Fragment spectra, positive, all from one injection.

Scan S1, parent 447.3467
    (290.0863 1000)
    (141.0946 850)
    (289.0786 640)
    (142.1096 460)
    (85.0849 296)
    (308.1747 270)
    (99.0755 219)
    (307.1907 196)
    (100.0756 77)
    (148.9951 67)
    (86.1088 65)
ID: Best ion formula, uncertain: C28H47O4+. Much of the strong signal is not assigned to this ion. Retention time: 21.4 min.

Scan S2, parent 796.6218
    (184.0148 1000) [C7H7NO3P+]
    (796.6292 480) [precursor]
    (737.5415 53)
    (655.5988 37)
ID: Best ion formula, uncertain: C46H87NO7P+. This scan alone may not settle the call. Retention time: 21.6 min.

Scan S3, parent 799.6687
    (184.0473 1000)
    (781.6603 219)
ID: Best ion formula, uncertain: C46H92N2O6P+. This scan alone may not settle the call. Retention time: 22.5 min.

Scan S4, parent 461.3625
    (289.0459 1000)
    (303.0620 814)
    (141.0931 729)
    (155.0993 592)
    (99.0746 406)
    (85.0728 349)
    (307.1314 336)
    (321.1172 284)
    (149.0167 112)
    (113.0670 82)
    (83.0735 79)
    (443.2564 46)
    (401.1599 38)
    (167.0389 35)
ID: The ion is C29H49O4+. This scan alone may not settle the call. Much of the strong signal is not assigned to this ion. Retention time: 22.3 min.

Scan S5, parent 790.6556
    (610.6271 1000) [C43H80N+ loss of C5H8O7]
    (628.6355 353) [C43H82NO+ loss of C5H6O6]
    (262.2566 318)
    (612.6422 113) [C43H82N+ loss of C5H6O7]
    (264.2646 95)
    (790.6491 46) [precursor]
    (598.6041 36)
ID: Tentatively the lipid HexCer 42:3;O2 (C48H89NO8, [M+H-H2O]+). Retention time: 22.5 min.

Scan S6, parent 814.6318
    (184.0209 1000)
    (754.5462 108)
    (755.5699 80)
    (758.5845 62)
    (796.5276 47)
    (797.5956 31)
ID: Best ion formula, uncertain: C46H89NO8P+. Retention time: 22.0 min.

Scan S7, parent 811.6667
    (184.0850 1000)
    (752.5738 649)
    (751.6242 344) [C45H86NO5P+•]
    (793.7249 227)
    (628.5966 95)
    (627.5999 51)
ID: Tentatively the lipid SM 42:3;O2 (C47H91N2O6P, [M+H]+). This scan alone may not settle the call. Retention time: 22.0 min.

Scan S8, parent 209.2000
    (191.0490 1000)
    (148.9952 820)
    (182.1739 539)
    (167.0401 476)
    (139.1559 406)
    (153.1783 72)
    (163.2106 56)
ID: Best ion formula, uncertain: C13H25N2+. This scan alone may not settle the call. Much of the strong signal is not assigned to this ion. Retention time: 22.4 min.

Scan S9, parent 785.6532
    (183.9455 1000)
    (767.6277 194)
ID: Best ion formula, uncertain: C45H90N2O6P+. This scan alone may not settle the call. Much of the strong signal is not assigned to this ion. Retention time: 22.3 min.

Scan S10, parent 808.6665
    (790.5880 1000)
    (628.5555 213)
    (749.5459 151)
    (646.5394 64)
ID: The ion is C48H90NO8+. This scan alone may not settle the call. Much of the strong signal is not assigned to this ion. Retention time: 22.4 min.

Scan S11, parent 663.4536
    (496.2700 1000)
    (552.3329 802) [C34H49O4P+•]
    (495.2666 406) [C30H40O4P+ loss of C12H24]
    (608.3957 239) [C38H57O4P+•]
    (551.3295 189) [C34H48O4P+ loss of C8H16]
    (440.2073 118)
    (647.5470 80)
    (439.2036 78) [C26H32O4P+]
    (395.2649 69)
    (629.5358 63)
    (377.2548 39)
ID: Tentatively Tris(2,4-di-tert-butylphenyl)phosphate, CC(C)(C)c1ccc(OP(=O)(Oc2ccc(C(C)(C)C)cc2C(C)(C)C)Oc2ccc(C(C)(C)C)cc2C(C)(C)C)c(C(C)(C)C)c1 (C42H63O4P, [M+H]+). Class: Organic phosphoric acids and derivatives. Retention time: 21.5 min.
Candidates for C42H63O4P [M+H]+, with the chance of each: Tris(2,4-di-tert-butylphenyl)phosphate, CC(C)(C)c1ccc(OP(=O)(Oc2ccc(C(C)(C)C)cc2C(C)(C)C)Oc2ccc(C(C)(C)C)cc2C(C)(C)C)c(C(C)(C)C)c1 (0.68); not listed (0.32)

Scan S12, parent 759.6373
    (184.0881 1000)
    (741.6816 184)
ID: Probably SM 38:1;O2, C43H87N2O6P, as [M+H]+. Retention time: 22.1 min.

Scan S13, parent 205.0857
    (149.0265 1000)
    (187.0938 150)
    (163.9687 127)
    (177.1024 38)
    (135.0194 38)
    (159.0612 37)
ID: Best ion formula, uncertain: C12H13O3+. This scan alone may not settle the call. Much of the strong signal is not assigned to this ion. Retention time: 22.6 min.

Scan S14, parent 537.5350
    (282.2798 1000) [C18H36NO+]
    (299.3064 484) [C18H39N2O+]
    (281.2960 270) [C18H37N2+]
    (310.3111 37)
    (254.2486 36)
ID: [M+H]+ of C34H68N2O2; a weak lead is N-[2-(hexadecanoylamino)ethyl]hexadecanamide, CCCCCCCCCCCCCCCC(=O)NCCNC(=O)CCCCCCCCCCCCCCC or something close to it. Class: Fatty Acyls. Retention time: 21.3 min.
Candidates for C34H68N2O2 [M+H]+, with the chance of each: N-[2-(hexadecanoylamino)ethyl]hexadecanamide, CCCCCCCCCCCCCCCC(=O)NCCNC(=O)CCCCCCCCCCCCCCC (0.57); CCCCCCCCCCCCCCCCCC(=O)NCCNC(=O)CCCCCCCCCCCCC (in silico) (0.04); not listed (0.39)

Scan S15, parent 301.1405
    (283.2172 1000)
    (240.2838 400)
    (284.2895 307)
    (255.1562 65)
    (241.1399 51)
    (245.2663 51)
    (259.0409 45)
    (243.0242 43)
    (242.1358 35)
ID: The ion is C16H22NaO4+. This ion alone may not settle the call. Retention time: 22.2 min.

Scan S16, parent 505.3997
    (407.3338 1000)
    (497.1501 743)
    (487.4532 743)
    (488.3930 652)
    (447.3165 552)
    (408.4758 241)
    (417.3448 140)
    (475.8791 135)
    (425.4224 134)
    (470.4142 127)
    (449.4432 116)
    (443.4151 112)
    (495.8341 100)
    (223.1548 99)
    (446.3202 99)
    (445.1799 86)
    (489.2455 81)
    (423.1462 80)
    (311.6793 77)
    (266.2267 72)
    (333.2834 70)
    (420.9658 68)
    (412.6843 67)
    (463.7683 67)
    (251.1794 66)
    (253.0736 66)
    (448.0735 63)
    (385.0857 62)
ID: Best ion formula, uncertain: C30H53N2O4+. This scan alone may not settle the call. Retention time: 22.1 min.

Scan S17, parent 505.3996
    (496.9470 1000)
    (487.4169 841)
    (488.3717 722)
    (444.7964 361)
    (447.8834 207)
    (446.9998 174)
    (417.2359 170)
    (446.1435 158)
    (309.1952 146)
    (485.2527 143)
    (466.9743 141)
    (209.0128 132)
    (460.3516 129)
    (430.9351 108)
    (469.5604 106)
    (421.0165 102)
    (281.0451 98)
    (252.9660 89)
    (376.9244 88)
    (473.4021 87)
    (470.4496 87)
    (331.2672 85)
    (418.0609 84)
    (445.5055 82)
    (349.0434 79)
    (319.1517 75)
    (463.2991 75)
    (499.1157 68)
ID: Best ion formula, uncertain: C30H53N2O4+. Retention time: 21.5 min.

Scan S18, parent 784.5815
    (146.9821 1000) [C2H5NaO4P+]
    (601.5178 675)
    (579.5355 593)
    (725.5104 256) [C39H75NaO8P+ loss of C3H9N]
    (784.5838 115) [precursor]
    (441.2385 57) [C21H39NaO6P+]
ID: Best ion formula, uncertain: C42H84NNaO8P+. Class: Glycerophospholipids. Retention time: 21.8 min.

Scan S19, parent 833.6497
    (650.5860 1000)
    (774.5786 245) [C44H82NNaO6P+ loss of C3H9N]
    (146.9821 101) [C2H5NaO4P+]
ID: Ion C47H91N2NaO6P+, likely [M+Na]+ of C47H91N2O6P; structure open. Retention time: 22.1 min.

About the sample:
MS platform: LTQ Velos ETD
Preparation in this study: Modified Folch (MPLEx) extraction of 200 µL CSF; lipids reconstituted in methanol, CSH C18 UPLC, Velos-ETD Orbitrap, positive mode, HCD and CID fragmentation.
Method: lipidomics LC-MS/MS positive mode
Run type: pooled QC
Dataset: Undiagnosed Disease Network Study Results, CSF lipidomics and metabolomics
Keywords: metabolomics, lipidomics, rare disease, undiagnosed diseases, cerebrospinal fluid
